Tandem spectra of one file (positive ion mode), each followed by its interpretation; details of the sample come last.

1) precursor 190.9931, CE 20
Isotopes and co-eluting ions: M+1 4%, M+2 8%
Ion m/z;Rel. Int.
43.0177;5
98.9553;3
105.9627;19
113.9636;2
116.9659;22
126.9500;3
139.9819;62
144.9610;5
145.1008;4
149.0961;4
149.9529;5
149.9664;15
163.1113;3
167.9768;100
Likely inorganic or metal-containing ion. Eluted at 646 s.

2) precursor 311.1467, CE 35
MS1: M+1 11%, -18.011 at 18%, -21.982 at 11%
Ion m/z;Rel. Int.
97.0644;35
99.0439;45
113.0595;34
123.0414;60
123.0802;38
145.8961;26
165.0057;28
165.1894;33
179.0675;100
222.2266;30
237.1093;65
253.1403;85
C14H24NaO6+; most likely C14H24O6 as [M+Na]+. No structure assigned. A better scan would help confirm this. Eluted at 647 s.
Peak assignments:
  97.0644 C6H9O+
  99.0439 C5H7O2+
  113.0595 C6H9O2+ (loss of C8H15NaO4)
  123.0414 C5H8NaO2+ (loss of C9H16O4)
  123.0802 C8H11O+ (loss of C6H13NaO5)
  179.0675 C8H12NaO3+ (loss of C6H12O3)
  237.1093 C11H18NaO4+ (loss of C3H6O2)
  253.1403 C12H22NaO4+ (loss of C2H2O2)

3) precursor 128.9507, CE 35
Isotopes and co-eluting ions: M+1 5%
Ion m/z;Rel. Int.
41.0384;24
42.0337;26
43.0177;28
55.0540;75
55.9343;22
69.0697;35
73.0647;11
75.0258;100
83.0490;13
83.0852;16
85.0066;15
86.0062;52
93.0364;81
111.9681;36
No formula scored well. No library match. Eluted at 647 s.

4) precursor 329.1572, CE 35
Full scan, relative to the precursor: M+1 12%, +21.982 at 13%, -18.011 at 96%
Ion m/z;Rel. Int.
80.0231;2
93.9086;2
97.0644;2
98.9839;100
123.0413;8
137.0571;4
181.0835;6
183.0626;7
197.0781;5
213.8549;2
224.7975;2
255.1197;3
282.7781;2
Tentative composition C14H26NaO7+. This ion alone may not settle the call. Eluted at 649 s.
Peak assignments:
  123.0413 C5H8NaO2+
  137.0571 C6H10NaO2+ (loss of C8H16O5)
  181.0835 C8H14NaO3+ (loss of C6H12O4)
  183.0626 C7H12NaO4+ (loss of C7H14O3)
  197.0781 C8H14NaO4+ (loss of C6H12O3)

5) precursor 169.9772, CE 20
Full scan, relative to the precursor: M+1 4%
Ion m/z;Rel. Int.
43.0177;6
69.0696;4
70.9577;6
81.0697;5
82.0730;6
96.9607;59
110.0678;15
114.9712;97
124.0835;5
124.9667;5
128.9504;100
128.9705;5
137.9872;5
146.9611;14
Likely inorganic or metal-containing ion. Eluted at 649 s.

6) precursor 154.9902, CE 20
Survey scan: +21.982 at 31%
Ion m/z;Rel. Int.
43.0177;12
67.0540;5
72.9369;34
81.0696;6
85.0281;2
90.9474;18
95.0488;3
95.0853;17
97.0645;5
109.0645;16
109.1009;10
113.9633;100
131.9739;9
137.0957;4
Low-mass fragments fit 43.0177 C2H3O+. No formula scored well. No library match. Eluted at 649 s.

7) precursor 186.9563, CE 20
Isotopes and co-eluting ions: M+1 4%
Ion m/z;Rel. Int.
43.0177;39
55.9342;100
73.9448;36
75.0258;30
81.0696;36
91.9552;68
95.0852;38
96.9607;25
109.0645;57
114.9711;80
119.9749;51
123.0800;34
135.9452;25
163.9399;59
Likely inorganic or metal-containing ion. Eluted at 650 s.

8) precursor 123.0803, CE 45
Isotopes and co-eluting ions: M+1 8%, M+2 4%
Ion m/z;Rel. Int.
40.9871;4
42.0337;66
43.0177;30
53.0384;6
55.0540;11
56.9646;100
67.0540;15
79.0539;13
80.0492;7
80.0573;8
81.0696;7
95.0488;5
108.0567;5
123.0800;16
C8H11O+; most likely C8H10O as [M+H]+. No structure assigned. Some main peaks are unassigned, so the spectrum may be mixed. Eluted at 650 s.

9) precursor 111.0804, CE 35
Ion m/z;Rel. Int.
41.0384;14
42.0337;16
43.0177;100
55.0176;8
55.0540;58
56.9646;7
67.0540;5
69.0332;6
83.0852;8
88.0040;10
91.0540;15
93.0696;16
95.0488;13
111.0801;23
C7H11O+; most likely C7H10O as [M+H]+. No structure assigned. The spectrum may be mixed. Eluted at 650 s.
Peak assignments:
  41.0384 C3H5+ (loss of C4H6O)
  43.0177 C2H3O+ (loss of C5H8)
  55.0176 C3H3O+ (loss of C4H8)
  55.0540 C4H7+ (loss of C3H4O)
  67.0540 C5H7+ (loss of C2H4O)
  69.0332 C4H5O+ (loss of C3H6)
  83.0852 C6H11+ (loss of CO)
  93.0696 C7H9+ (loss of H2O)
  95.0488 C6H7O+ (loss of CH4)
  111.0801 C7H11O+ (precursor)

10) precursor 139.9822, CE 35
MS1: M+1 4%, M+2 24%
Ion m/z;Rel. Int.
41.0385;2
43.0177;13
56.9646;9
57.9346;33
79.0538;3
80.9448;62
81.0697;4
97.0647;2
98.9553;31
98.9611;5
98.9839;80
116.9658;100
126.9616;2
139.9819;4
Likely inorganic or metal-containing ion. Eluted at 650 s.

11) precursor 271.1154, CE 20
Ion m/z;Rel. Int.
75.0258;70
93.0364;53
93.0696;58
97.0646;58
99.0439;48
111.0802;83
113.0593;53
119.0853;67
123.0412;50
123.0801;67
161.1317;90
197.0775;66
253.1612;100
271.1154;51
Tentative composition C11H20NaO6+. The call may need more than this one scan. The spectrum may be mixed. Eluted at 650 s.
Peak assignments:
  93.0696 C7H9+ (loss of C4H11NaO6)
  97.0646 C6H9O+ (loss of C5H11NaO5)
  99.0439 C5H7O2+ (loss of C6H13NaO4)
  111.0802 C7H11O+ (loss of C4H9NaO5)
  113.0593 C6H9O2+ (loss of C5H11NaO4)
  119.0853 C9H11+ (loss of C2H9NaO6)
  123.0412 C5H8NaO2+ (loss of C6H12O4)
  123.0801 C8H11O+ (loss of C3H9NaO5)
  197.0775 C8H14NaO4+ (loss of C3H6O2)
  271.1154 C11H20NaO6+ (precursor)

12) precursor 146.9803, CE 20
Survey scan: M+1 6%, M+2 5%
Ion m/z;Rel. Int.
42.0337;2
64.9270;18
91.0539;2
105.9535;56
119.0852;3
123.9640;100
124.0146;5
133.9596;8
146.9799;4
Likely inorganic or metal-containing ion. Eluted at 651 s.

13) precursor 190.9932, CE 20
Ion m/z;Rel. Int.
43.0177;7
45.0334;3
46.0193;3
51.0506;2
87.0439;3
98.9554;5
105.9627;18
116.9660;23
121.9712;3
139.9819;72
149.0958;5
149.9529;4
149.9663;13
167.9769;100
Likely inorganic or metal-containing ion. Eluted at 652 s.

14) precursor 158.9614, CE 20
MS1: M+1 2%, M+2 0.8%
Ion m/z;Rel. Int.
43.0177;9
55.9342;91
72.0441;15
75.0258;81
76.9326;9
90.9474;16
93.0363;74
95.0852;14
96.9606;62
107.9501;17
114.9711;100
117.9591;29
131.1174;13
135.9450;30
Likely inorganic or metal-containing ion. Eluted at 653 s.

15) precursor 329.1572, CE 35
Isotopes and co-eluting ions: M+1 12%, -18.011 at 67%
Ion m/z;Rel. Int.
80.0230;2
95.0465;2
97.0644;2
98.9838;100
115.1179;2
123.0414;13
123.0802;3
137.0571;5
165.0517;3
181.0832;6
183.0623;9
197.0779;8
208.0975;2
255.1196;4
Tentative composition C14H26NaO7+. This ion alone may not settle the call. Eluted at 654 s.
Peak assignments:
  123.0414 C5H8NaO2+
  137.0571 C6H10NaO2+ (loss of C8H16O5)
  181.0832 C8H14NaO3+ (loss of C6H12O4)
  183.0623 C7H12NaO4+ (loss of C7H14O3)
  197.0779 C8H14NaO4+ (loss of C6H12O3)
  255.1196 C11H20NaO5+ (loss of C3H6O2)

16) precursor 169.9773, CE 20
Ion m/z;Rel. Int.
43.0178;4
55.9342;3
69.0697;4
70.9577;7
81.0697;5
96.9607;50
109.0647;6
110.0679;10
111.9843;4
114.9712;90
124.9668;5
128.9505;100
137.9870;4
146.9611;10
Likely inorganic or metal-containing ion. Eluted at 654 s.

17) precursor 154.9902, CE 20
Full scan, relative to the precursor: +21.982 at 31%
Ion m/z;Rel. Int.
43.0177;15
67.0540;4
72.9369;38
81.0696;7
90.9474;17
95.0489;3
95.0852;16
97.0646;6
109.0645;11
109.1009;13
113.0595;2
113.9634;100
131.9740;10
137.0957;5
Low-mass fragments fit 43.0177 C2H3O+. No formula scored well. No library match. Eluted at 654 s.

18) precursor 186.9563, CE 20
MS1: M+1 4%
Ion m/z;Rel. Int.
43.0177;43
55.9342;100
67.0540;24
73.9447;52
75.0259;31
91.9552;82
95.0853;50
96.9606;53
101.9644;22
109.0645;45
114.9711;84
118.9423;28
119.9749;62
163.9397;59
Likely inorganic or metal-containing ion. Eluted at 655 s.

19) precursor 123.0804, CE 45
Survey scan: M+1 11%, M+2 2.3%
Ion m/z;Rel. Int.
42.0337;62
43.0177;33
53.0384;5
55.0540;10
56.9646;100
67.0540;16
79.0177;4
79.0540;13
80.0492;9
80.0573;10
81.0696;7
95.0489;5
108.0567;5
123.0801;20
C8H11O+; most likely C8H10O as [M+H]+. No structure assigned. Some main peaks are unassigned, so the spectrum may be mixed. Eluted at 655 s.

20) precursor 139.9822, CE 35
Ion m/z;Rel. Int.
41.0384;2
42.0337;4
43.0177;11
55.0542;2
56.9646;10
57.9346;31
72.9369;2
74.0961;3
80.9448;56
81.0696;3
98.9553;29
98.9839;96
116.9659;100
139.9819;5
Likely inorganic or metal-containing ion. Eluted at 655 s.

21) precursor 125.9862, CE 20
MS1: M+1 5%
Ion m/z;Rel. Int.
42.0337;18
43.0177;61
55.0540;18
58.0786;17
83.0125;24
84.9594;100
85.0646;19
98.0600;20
Likely inorganic or metal-containing ion. A better scan would help confirm this. Eluted at 656 s.

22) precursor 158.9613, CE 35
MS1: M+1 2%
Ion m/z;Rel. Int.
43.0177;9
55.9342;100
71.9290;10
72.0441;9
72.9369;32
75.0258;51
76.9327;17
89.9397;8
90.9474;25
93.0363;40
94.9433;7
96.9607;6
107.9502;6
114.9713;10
Likely iron adduct ion: FeC3H5NO3+. Eluted at 657 s.

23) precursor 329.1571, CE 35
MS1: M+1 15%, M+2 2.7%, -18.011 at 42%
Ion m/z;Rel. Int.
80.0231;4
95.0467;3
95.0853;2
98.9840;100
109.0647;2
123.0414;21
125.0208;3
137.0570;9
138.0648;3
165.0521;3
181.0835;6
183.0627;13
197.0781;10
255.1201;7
Tentative composition C14H26NaO7+. This ion alone may not settle the call. Eluted at 658 s.
Peak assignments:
  123.0414 C5H8NaO2+
  137.0570 C6H10NaO2+ (loss of C8H16O5)
  181.0835 C8H14NaO3+ (loss of C6H12O4)
  183.0627 C7H12NaO4+ (loss of C7H14O3)
  197.0781 C8H14NaO4+ (loss of C6H12O3)
  255.1201 C11H20NaO5+ (loss of C3H6O2)

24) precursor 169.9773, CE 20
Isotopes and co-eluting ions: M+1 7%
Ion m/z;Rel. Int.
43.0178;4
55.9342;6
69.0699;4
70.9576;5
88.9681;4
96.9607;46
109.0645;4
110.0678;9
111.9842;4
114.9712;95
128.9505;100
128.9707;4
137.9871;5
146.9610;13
Likely inorganic or metal-containing ion. Eluted at 659 s.

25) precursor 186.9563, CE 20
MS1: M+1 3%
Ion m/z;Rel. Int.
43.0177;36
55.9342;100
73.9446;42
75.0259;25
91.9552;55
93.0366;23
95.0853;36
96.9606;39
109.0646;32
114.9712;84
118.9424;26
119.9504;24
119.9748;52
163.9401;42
Likely inorganic or metal-containing ion. Eluted at 659 s.

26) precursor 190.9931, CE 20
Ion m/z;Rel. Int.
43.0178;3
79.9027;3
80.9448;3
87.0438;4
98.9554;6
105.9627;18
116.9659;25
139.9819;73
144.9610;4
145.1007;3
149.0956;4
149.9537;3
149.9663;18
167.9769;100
Likely inorganic or metal-containing ion. Eluted at 659 s.

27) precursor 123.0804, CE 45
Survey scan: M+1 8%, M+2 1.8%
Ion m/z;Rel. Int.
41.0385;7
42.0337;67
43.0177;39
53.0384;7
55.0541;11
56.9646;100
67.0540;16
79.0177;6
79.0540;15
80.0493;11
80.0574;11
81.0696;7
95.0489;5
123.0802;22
C8H11O+; most likely C8H10O as [M+H]+. No structure assigned. Some main peaks are unassigned, so the spectrum may be mixed. Eluted at 660 s.

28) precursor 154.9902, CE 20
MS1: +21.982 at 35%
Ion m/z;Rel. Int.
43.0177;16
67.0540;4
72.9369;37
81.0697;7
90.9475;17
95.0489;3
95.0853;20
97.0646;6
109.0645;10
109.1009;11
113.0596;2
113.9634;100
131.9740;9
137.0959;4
Low-mass fragments fit 43.0177 C2H3O+. No formula scored well. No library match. Eluted at 660 s.

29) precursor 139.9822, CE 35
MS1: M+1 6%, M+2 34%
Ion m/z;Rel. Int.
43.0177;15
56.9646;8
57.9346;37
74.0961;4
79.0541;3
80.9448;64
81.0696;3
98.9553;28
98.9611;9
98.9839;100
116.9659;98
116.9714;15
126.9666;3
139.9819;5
Likely inorganic or metal-containing ion. Eluted at 662 s.

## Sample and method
Species: Homo sapiens
MS platform: Thermo Orbitrap Fusion Lumos Tribrid
Study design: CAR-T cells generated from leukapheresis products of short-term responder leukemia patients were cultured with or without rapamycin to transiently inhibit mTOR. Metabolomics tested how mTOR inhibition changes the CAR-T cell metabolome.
Material: CAR-T cells
Health: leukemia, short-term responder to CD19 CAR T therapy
Method: reversed-phase positive mode
Treatment: untreated control
Project: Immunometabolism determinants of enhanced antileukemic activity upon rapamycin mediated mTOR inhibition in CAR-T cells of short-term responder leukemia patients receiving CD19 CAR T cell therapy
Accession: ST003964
